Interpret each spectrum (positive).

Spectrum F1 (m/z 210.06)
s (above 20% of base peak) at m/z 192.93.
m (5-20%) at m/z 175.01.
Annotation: Ion formula C6H12NO7+; adduct and structure open. This scan alone may not settle the call. Retention 610 s. CE 35.

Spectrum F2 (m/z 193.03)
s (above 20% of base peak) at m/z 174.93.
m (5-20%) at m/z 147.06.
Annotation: Ion formula C6H9O7+; adduct and structure open. This scan alone may not settle the call. Retention 609 s. CE 35.

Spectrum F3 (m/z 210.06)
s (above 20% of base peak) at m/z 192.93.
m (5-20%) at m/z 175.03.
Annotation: Ion formula C6H12NO7+; adduct and structure open. This scan alone may not settle the call. Retention 607 s. CE 35.

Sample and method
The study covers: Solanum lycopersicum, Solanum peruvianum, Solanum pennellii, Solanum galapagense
MS platform: LTQ-FT (Thermo Fisher Scientific)
Sample metadata: organism: Solanum pennellii; tissue: fruit; cultivar: LA0716
Data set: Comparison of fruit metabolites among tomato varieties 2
